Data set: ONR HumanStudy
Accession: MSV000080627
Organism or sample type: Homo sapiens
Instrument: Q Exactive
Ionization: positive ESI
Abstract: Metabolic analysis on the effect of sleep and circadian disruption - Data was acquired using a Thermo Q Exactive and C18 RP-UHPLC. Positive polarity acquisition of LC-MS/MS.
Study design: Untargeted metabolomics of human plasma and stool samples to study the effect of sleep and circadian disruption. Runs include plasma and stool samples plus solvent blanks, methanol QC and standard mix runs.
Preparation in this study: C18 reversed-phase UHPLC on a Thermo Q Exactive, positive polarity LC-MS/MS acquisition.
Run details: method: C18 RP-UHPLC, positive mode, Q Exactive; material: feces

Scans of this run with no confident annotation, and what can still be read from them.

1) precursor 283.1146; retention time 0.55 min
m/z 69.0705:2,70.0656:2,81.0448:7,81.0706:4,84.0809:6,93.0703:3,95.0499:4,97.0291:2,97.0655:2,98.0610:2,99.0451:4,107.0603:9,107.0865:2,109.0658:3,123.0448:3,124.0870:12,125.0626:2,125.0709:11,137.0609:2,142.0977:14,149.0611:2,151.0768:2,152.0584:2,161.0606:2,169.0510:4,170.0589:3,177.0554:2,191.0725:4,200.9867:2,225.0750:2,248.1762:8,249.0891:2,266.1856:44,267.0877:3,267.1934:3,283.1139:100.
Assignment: Precursor loses C2H8NO4P to 142.0977. Small ions: 109.0658 C7H9O+, 99.0451 C5H7O2+, 93.0703 C7H9+, 84.0809 C5H10N+, 81.0706 C6H9+, 81.0448 C4H5N2+. No formula scored well. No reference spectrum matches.

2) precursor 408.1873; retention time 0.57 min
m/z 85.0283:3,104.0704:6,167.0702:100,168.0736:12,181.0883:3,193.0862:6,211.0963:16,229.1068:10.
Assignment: Tentatively COc1cc(CC(O)CO)cc(OC)c1OC1OC(CO)C(O)C(O)C1O or a related isomer (C17H26O10, [M+NH4]+). Estimated probability 0.53.
Chance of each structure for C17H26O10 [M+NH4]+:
  COc1cc(CC(O)CO)cc(OC)c1OC1OC(CO)C(O)C(O)C1O, p=53%
  Todatriol glucoside, COc1cc(CC(O)COC2OC(CO)C(O)C(O)C2O)cc(O)c1OC, p=10%
  COc1cc(CC(O)COC2OC(CO)C(O)C(O)C2O)cc(OC)c1O, p=6%
  something else, p=31%
Fragment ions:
  m/z 167.0702 C9H11O3+
  m/z 193.0862 C11H13O3+
  m/z 211.0963 C11H15O4+
  m/z 229.1068 C11H17O5+

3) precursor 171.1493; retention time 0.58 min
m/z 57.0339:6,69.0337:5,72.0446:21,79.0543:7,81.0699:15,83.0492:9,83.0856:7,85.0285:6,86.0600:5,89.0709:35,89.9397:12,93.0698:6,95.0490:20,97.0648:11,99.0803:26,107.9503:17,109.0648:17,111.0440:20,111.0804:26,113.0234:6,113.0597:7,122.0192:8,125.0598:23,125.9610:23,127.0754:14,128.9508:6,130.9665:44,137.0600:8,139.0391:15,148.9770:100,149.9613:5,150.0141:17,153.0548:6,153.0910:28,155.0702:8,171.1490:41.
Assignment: Tentative composition C9H19N2O+. Some main peaks are unassigned, so the spectrum may be mixed.

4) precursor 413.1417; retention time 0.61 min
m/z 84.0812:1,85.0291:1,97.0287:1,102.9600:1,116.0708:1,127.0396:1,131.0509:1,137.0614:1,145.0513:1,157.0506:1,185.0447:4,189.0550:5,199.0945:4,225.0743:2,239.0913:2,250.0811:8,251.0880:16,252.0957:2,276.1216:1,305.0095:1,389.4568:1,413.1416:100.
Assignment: Tentatively COc1cc(CC(O)CO)cc(OC)c1OC1OC(CO)C(O)C(O)C1O or a related isomer (C17H26O10, [M+Na]+). Estimated probability 0.59.
Chance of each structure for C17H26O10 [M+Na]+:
  COc1cc(CC(O)CO)cc(OC)c1OC1OC(CO)C(O)C(O)C1O, p=59%
  something else, p=41%
Fragment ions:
  m/z 97.0287 C5H5O2+
  m/z 127.0396 C6H7O3+
  m/z 185.0447 C8H9O5+
  m/z 189.0550 C11H9O3+
  m/z 199.0945 C8H16NaO4+
  m/z 239.0913 C12H15O5+
  m/z 251.0880 C11H16NaO5+
  m/z 413.1416 C17H26NaO10+ (precursor)

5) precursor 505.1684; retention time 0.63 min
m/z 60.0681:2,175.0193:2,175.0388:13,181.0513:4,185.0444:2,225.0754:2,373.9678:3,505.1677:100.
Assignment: C23H30NaO11+; most likely C23H30O11 as [M+Na]+. No structure assigned. This scan alone may not settle the call. Estimated probability 0.80.
Chance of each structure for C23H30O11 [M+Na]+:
  COc1cc(C(CO)C(O)c2ccc(OC3OC(CO)C(O)C(O)C3O)c(OC)c2)ccc1O, p=12%
  something else, p=88%
Fragment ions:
  m/z 175.0388 C10H7O3+
  m/z 185.0444 C8H9O5+
  m/z 225.0754 C11H13O5+
  m/z 505.1677 C23H30NaO11+ (precursor)

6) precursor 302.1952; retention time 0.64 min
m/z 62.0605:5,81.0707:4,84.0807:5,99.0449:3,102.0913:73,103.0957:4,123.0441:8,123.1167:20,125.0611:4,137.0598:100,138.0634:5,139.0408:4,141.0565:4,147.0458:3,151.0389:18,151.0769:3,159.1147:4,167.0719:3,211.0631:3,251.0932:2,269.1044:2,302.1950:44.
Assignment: Tentatively CC1(C)CC(OC(=O)CCC(=O)O)CC(C)(C)N1CCO (C15H27NO5, [M+H]+). This scan alone may not settle the call. Estimated probability 0.66.
Chance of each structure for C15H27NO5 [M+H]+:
  CC1(C)CC(OC(=O)CCC(=O)O)CC(C)(C)N1CCO, p=66%
  something else, p=34%
Fragment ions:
  m/z 62.0605 C2H8NO+
  m/z 84.0807 C5H10N+
  m/z 102.0913 C5H12NO+
  m/z 123.0441 C7H7O2+
  m/z 123.1167 C9H15+
  m/z 137.0598 C8H9O2+
  m/z 151.0389 C8H7O3+
  m/z 302.1950 C15H28NO5+ (precursor)

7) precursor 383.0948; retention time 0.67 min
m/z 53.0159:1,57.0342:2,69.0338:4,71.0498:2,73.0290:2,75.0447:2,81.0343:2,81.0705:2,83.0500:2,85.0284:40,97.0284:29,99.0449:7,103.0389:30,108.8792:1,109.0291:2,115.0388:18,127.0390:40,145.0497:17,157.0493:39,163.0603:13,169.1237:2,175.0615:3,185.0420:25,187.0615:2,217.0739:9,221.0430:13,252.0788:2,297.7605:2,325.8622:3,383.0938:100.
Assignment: C15H20NaO10+; most likely C15H20O10 as [M+Na]+. No structure assigned. Estimated probability 0.82.
Fragment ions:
  m/z 57.0342 C3H5O+
  m/z 69.0338 C4H5O+
  m/z 71.0498 C4H7O+
  m/z 73.0290 C3H5O2+
  m/z 75.0447 C3H7O2+
  m/z 81.0343 C5H5O+
  m/z 81.0705 C6H9+
  m/z 85.0284 C4H5O2+
  m/z 97.0284 C5H5O2+
  m/z 99.0449 C5H7O2+
  m/z 103.0389 C4H7O3+
  m/z 109.0291 C6H5O2+
  m/z 115.0388 C5H7O3+
  m/z 127.0390 C6H7O3+
  m/z 145.0497 C6H9O4+
  m/z 157.0493 C7H9O4+
  m/z 163.0603 C6H11O5+
  m/z 169.1237 C10H17O2+
  m/z 175.0615 C7H11O5+
  m/z 185.0420 C6H10NaO5+
  m/z 187.0615 C8H11O5+
  m/z 221.0430 C9H10NaO5+
  m/z 383.0938 C15H20NaO10+ (precursor)

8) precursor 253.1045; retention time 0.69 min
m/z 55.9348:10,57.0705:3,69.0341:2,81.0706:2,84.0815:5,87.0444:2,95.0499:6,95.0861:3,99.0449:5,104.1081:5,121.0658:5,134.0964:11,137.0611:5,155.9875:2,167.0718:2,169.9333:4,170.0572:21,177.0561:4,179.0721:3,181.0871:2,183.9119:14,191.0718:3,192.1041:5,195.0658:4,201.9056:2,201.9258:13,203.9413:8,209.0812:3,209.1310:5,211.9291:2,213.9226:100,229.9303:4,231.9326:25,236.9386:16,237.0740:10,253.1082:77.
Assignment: Small ions: 134.0964 C9H12N+, 84.0815 C5H10N+. No formula scored well. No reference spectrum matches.

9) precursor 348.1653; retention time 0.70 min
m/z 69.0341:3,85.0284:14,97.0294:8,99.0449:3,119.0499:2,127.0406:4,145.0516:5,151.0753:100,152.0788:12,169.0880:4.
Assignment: Likely COc1cc(CCO)ccc1OC1OC(CO)C(O)C(O)C1O or a close isomer (C15H22O8, [M+NH4]+). Estimated probability 0.80.
Chance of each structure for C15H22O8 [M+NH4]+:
  COc1cc(CCO)ccc1OC1OC(CO)C(O)C(O)C1O, p=12%
  COc1cc(CCOC2OC(CO)C(O)C(O)C2O)ccc1O, p=8%
  COc1ccc(CCO)cc1OC1OC(CO)C(O)C(O)C1O (in silico), p=3%
  something else, p=77%
Fragment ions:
  m/z 85.0284 C4H5O2+
  m/z 97.0294 C5H5O2+
  m/z 151.0753 C9H11O2+

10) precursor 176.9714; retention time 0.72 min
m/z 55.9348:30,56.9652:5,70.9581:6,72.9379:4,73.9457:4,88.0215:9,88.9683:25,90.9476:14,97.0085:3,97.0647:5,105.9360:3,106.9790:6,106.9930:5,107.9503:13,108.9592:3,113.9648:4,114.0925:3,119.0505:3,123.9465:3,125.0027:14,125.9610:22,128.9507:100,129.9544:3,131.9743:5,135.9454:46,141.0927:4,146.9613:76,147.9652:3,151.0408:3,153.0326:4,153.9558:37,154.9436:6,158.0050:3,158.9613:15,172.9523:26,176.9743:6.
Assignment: Likely inorganic or metal-containing ion. Estimated probability 0.80.

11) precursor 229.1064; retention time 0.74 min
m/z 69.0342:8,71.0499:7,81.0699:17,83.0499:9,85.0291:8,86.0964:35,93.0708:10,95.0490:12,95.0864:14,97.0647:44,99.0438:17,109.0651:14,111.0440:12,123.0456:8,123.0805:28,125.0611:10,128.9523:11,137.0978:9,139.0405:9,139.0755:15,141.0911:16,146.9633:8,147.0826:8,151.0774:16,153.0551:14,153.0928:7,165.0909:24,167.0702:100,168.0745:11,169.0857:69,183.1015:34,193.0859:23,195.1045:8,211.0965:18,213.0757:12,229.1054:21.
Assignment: Precursor loses CH2O2 to 183.1015, C2H4O2 to 169.0857, CH2O2 + H2O to 165.0909, C5H8O4 to 97.0647. Small ions: 95.0864 C7H11+, 93.0708 C7H9+, 86.0964 C5H12N+, 85.0291 C4H5O2+, 81.0699 C6H9+. Often a marker: 86.0964 (leucine or isoleucine immonium); isomers are possible. No formula scored well. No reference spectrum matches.

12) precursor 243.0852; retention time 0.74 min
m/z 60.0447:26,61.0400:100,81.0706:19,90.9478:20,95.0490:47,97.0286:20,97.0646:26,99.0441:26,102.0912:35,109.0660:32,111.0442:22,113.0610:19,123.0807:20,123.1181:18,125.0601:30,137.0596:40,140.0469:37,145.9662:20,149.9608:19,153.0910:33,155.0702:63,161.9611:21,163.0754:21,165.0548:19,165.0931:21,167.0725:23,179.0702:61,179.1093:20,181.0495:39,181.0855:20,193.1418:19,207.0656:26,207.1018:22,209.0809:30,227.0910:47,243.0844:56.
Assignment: C11H15O6+; most likely C11H14O6 as [M+H]+. No structure assigned. This scan alone may not settle the call. Estimated probability 0.77.
Chance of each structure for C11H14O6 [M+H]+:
  2,3-dihydroxy-1-(4-hydroxy-3,5-dimethoxyphenyl)propan-1-one, COc1cc(C(=O)C(O)CO)cc(OC)c1O, p=35%
  methyl 2-hydroxy-2-(4-hydroxy-3,5-dimethoxyphenyl)acetate, COC(=O)C(O)c1cc(OC)c(O)c(OC)c1, p=3%
  something else, p=62%
Fragment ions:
  m/z 81.0706 C6H9+
  m/z 95.0490 C6H7O+
  m/z 97.0286 C5H5O2+
  m/z 97.0646 C6H9O+
  m/z 99.0441 C5H7O2+
  m/z 109.0660 C7H9O+
  m/z 111.0442 C6H7O2+
  m/z 113.0610 C6H9O2+
  m/z 125.0601 C7H9O2+
  m/z 137.0596 C8H9O2+
  m/z 155.0702 C8H11O3+
  m/z 163.0754 C10H11O2+
  m/z 165.0548 C9H9O3+
  m/z 179.0702 C10H11O3+
  m/z 181.0495 C9H9O4+
  m/z 181.0855 C10H13O3+
  m/z 207.0656 C11H11O4+
  m/z 243.0844 C11H15O6+ (precursor)

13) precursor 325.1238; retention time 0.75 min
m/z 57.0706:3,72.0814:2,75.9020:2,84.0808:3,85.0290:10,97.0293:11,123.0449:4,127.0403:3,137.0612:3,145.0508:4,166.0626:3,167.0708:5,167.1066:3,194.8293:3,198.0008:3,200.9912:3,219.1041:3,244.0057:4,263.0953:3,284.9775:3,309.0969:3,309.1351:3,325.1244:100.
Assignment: Small ions: 123.0449 C7H7O2+, 97.0293 C5H5O2+, 85.0290 C4H5O2+, 84.0808 C5H10N+, 72.0814 C4H10N+, 57.0706 C4H9+. Often a marker: 84.0808 (lysine or pipecolate immonium); isomers are possible. No formula scored well. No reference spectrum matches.

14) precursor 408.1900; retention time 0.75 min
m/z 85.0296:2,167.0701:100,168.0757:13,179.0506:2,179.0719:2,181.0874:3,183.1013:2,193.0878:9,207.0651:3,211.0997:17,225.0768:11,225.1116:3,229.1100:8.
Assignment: Tentatively COc1cc(CC(O)CO)cc(OC)c1OC1OC(CO)C(O)C(O)C1O or a related isomer (C17H26O10, [M+NH4]+). Estimated probability 0.52.
Chance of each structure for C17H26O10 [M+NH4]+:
  COc1cc(CC(O)CO)cc(OC)c1OC1OC(CO)C(O)C(O)C1O, p=52%
  Todatriol glucoside, COc1cc(CC(O)COC2OC(CO)C(O)C(O)C2O)cc(O)c1OC, p=10%
  COc1cc(CC(O)COC2OC(CO)C(O)C(O)C2O)cc(OC)c1O, p=6%
  something else, p=32%
Fragment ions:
  m/z 167.0701 C9H11O3+

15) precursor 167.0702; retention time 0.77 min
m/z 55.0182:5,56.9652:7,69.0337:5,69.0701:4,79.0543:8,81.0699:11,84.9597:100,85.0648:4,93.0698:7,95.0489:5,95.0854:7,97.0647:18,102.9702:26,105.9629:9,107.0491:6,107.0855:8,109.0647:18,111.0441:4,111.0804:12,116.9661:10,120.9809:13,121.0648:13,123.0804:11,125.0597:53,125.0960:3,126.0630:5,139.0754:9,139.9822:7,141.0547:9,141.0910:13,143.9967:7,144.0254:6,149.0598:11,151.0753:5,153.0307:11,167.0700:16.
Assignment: Composition C9H11O3+; not identified further. Some main peaks are unassigned, so the spectrum may be mixed.

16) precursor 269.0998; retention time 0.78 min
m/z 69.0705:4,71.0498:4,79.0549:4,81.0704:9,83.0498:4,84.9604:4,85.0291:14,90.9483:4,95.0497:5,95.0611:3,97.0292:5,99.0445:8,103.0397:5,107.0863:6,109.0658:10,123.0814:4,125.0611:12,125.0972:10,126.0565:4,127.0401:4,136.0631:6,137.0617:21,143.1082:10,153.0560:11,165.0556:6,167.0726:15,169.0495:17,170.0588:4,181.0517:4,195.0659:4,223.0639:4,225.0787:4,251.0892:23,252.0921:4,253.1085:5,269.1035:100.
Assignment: Precursor loses H2O to 251.0892. Small ions: 125.0611 C7H9O2+, 109.0658 C7H9O+, 107.0863 C8H11+, 95.0611 C5H7N2+, 85.0291 C4H5O2+, 81.0704 C6H9+, 79.0549 C6H7+, 69.0705 C5H9+. No formula scored well. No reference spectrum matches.
